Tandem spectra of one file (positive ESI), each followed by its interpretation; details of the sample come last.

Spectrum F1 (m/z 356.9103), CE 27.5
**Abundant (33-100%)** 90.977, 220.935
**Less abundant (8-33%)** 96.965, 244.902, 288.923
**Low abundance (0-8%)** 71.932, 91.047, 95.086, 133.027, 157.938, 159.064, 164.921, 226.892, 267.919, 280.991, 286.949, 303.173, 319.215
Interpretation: Likely inorganic or metal-containing ion. A better scan would help confirm this. It comes off at 34.8 min.

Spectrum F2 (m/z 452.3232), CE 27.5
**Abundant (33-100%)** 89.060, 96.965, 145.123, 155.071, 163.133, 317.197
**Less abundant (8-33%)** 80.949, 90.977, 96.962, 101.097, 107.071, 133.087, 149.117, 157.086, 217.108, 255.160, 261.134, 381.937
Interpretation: Fragments: 217.108 C10H17O5+, 163.133 C8H19O3+, 157.086 C8H13O3+, 155.071 C8H11O3+, 145.123 C8H17O2+, 89.060 C4H9O2+. Tentatively Bis[2-(2-butoxyethoxy)ethyl] hexandioate, CCCCOCCOCCOC(=O)CCCCC(=O)OCCOCCOCCCC (C22H42O8, [M+NH4]+). It comes off at 34.8 min.
Ranked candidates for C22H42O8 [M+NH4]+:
  Bis[2-(2-butoxyethoxy)ethyl] hexandioate, CCCCOCCOCCOC(=O)CCCCC(=O)OCCOCCOCCCC (70%)
  not listed (30%)

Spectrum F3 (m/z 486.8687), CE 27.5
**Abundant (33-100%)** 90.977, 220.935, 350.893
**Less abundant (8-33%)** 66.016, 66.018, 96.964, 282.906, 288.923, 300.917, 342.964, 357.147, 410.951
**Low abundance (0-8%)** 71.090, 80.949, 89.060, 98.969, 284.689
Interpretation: Likely inorganic or metal-containing ion. It comes off at 34.9 min.

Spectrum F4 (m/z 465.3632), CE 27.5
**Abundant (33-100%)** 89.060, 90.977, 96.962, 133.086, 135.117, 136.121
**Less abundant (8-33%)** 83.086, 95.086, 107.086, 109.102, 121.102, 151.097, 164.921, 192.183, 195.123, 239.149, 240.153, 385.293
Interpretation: By mass alone: 135.117 C10H15+, 133.086 C6H13O3+, 89.060 C4H9O2+. Possible markers: 133.086 (polyethylene glycol unit), 89.060 (polyethylene glycol unit). Formula: undetermined. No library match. It comes off at 34.9 min.

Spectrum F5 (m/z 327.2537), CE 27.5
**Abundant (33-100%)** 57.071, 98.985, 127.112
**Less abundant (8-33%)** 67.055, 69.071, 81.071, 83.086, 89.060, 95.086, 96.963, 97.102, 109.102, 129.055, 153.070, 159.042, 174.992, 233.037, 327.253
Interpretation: Peaks explained: 127.112 C8H15O+, 109.102 C8H13+, 95.086 C7H11+, 83.086 C6H11+, 81.071 C6H9+, 57.071 C4H9+. The ion is C19H35O4+. May be an in-source fragment. The spectrum may be mixed. It comes off at 34.8 min.

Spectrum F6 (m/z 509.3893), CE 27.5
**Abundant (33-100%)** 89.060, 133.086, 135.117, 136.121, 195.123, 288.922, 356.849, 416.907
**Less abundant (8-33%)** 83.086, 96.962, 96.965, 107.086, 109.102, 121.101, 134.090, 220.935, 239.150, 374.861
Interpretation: Tentative composition C26H54NO8+. What was isolated is the M+1 isotope of that ion. It comes off at 34.8 min.

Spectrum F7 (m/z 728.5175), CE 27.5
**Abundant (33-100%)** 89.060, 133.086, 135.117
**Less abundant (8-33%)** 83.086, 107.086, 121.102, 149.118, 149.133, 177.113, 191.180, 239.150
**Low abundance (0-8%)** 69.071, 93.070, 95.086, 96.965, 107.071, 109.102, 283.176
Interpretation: Tentative composition C36H74NO13+. This spectrum alone may not be enough to confirm it. It comes off at 34.8 min.
Ranked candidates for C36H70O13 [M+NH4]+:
  CCCCCCCCCC(=O)OCCOCCOCCOCCOCCOCCOCCOCCOCCOCCOC(=O)CCCCC (12%)
  CCCCC(CC)C(=O)OCCOCCOCCOCCOCCOCCOCCOCCOCCOCCOC(=O)C(CC)CCCC (8%)
  CCCCCCCC(=O)OCCOCCOCCOCCOCCOCCOCCOCCOCCOCCOC(=O)C(CC)CCCC (4%)
  not listed (76%)

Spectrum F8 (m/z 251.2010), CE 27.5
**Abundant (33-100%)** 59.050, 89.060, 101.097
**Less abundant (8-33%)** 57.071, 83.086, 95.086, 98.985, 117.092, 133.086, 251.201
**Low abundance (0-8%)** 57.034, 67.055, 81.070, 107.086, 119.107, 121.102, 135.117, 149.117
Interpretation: Ion C16H27O2+, likely [M+H]+ of C16H26O2; structure open. The spectrum may be mixed. It comes off at 34.8 min.

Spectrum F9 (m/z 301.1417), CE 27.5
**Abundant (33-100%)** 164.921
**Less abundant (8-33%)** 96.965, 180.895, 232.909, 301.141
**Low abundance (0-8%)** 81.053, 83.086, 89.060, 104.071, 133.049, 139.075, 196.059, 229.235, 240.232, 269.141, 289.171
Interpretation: Tentative composition C16H22NaO4+. This ion alone may not settle the call. Some main peaks are unassigned, so the spectrum may be mixed. The spectrum may be mixed. It comes off at 34.8 min.

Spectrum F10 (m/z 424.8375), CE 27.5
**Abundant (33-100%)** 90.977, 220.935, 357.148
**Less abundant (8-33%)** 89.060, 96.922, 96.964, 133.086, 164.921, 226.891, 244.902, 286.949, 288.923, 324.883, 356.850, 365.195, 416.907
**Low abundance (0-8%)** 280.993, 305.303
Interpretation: Likely inorganic or metal-containing ion. The spectrum may be mixed. It comes off at 34.9 min.

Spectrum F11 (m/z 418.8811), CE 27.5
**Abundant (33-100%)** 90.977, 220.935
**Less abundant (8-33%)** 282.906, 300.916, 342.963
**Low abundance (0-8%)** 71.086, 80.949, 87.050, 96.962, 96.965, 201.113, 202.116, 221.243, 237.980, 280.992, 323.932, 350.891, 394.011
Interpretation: Likely inorganic or metal-containing ion. It comes off at 34.9 min.

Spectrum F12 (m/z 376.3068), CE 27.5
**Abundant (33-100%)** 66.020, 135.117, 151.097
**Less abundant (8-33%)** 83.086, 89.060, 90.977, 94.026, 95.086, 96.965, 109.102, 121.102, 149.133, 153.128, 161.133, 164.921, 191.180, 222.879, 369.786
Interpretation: Ion C20H42NO5+, likely [M+NH4]+ of C20H38O5; structure open. A better scan would help confirm this. It comes off at 34.9 min.

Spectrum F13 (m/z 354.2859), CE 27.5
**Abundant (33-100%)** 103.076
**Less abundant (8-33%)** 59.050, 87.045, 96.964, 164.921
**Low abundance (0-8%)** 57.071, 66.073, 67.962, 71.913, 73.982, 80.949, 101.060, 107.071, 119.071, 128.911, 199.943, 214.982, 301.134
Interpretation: Ion C17H40NO6+, likely [M+NH4]+ of C17H36O6; structure open. A better scan would help confirm this. It comes off at 34.9 min.
Ranked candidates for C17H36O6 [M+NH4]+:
  CCCCOCCOCCOCOCCOCCOCCCC (38%)
  not listed (62%)

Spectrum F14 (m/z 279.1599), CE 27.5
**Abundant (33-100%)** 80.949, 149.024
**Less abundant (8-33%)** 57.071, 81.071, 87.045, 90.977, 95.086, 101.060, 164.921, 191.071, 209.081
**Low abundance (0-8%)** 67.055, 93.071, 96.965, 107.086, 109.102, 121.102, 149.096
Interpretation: Tentative composition C16H23O4+. The spectrum may be mixed. It comes off at 34.9 min.

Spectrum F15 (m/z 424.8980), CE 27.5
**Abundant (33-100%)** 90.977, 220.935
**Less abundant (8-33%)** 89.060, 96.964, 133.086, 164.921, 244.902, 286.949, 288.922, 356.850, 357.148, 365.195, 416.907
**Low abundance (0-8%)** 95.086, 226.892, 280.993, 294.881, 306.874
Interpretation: Likely inorganic or metal-containing ion. The spectrum may be mixed. It comes off at 34.9 min.

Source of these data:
Organism: Homo sapiens
Instrument: Thermo Q Exactive Orbitrap
Clinical group: healthy
Material: adipose tissue
Extract: acetonitrile phase (polar lipids)
Sample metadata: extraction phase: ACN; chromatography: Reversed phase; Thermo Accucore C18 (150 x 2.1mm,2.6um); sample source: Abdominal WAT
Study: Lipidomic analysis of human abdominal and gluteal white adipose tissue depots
